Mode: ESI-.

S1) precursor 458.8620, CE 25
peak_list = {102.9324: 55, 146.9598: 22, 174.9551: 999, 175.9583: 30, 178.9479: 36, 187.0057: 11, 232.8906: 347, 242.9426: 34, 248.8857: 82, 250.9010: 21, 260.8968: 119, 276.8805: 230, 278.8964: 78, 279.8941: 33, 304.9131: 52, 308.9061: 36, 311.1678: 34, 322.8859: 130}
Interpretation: Reads as inorganic or metal-containing ion.

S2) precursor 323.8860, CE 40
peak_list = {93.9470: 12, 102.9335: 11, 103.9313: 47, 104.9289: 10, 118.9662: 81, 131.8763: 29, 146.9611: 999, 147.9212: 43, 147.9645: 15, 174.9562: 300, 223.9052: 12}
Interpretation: Reads as inorganic or metal-containing ion.

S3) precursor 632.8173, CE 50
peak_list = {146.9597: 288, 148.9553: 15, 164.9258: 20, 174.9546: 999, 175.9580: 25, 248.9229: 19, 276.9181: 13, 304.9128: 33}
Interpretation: Reads as inorganic or metal-containing ion.

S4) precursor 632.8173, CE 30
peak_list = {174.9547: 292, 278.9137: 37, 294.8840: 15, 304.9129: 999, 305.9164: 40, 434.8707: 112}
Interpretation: Reads as inorganic or metal-containing ion.

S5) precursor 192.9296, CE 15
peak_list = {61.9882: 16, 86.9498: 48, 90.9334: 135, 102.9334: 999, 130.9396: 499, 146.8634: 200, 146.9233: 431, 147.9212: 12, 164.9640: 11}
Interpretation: Reads as inorganic or metal-containing ion.

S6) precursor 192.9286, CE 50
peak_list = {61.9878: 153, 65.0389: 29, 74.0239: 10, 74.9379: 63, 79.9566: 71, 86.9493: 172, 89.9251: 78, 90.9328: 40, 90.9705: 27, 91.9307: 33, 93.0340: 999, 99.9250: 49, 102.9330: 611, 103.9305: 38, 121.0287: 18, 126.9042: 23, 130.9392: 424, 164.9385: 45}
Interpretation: Reads as inorganic or metal-containing ion. A better scan would help confirm this.

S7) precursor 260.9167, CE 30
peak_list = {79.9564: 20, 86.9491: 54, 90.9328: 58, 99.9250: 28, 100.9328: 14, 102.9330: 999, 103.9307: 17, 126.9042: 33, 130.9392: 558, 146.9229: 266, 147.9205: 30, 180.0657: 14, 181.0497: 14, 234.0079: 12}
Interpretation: Reads as inorganic or metal-containing ion.

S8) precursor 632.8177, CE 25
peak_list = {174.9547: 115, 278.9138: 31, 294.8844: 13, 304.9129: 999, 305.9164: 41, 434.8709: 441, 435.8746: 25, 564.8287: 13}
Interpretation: Reads as inorganic or metal-containing ion.

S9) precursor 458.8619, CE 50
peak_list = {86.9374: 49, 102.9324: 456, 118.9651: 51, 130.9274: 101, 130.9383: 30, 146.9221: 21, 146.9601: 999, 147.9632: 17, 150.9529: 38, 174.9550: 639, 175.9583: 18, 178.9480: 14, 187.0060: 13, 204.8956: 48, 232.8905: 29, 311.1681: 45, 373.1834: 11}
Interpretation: Reads as inorganic or metal-containing ion. A better scan would help confirm this.

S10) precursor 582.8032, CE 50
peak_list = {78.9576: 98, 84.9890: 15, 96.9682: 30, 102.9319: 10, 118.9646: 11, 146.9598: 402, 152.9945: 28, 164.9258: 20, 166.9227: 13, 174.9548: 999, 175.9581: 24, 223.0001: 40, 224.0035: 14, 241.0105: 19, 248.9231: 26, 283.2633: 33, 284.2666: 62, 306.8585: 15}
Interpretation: Reads as inorganic or metal-containing ion. A better scan would help confirm this.

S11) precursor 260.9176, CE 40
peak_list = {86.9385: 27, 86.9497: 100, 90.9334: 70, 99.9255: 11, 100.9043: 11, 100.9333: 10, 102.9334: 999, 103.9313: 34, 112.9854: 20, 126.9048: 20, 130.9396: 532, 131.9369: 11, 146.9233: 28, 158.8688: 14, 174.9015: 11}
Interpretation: Reads as inorganic or metal-containing ion.

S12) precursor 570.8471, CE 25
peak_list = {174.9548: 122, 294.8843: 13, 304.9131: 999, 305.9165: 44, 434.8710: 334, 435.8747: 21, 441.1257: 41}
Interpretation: Reads as inorganic or metal-containing ion. A better scan would help confirm this.

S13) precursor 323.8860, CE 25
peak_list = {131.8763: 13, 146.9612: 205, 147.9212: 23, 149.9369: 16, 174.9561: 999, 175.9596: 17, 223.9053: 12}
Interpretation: Reads as inorganic or metal-containing ion.

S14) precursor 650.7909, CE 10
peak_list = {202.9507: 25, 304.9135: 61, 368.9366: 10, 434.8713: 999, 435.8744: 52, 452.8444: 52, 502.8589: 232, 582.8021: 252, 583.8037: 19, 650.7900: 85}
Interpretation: Reads as inorganic or metal-containing ion.

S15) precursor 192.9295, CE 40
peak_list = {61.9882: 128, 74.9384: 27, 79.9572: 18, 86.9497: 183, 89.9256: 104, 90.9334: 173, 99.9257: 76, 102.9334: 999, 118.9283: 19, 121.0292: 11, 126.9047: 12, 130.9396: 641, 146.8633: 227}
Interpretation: Reads as inorganic or metal-containing ion.

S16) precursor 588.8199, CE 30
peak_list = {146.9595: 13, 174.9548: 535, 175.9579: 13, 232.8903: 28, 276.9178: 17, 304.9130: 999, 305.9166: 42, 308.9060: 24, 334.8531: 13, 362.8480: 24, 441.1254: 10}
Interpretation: Reads as inorganic or metal-containing ion.

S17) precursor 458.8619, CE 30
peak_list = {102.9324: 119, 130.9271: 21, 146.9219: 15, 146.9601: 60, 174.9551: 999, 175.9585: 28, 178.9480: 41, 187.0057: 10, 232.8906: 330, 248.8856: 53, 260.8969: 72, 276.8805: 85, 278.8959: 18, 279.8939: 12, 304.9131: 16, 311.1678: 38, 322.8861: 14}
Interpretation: Reads as inorganic or metal-containing ion.

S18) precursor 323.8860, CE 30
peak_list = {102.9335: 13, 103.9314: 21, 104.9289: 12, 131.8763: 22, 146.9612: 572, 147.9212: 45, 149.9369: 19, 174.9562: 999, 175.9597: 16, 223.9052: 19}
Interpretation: Reads as inorganic or metal-containing ion.

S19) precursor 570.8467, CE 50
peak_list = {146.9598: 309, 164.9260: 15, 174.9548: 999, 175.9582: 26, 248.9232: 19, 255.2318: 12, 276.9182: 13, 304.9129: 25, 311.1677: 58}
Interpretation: Reads as inorganic or metal-containing ion.

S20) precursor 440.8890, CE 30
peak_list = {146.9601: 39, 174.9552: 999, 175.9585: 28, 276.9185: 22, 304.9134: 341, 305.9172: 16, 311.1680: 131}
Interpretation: Reads as inorganic or metal-containing ion.

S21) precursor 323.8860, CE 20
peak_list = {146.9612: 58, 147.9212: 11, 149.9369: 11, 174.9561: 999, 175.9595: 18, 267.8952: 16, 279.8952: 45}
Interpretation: Reads as inorganic or metal-containing ion.

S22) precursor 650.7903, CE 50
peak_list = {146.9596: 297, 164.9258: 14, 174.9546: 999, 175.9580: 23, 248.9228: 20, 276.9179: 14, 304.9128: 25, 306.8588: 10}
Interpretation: Reads as inorganic or metal-containing ion. A better scan would help confirm this.

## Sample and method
Species named by the depositors: Homo sapiens
Data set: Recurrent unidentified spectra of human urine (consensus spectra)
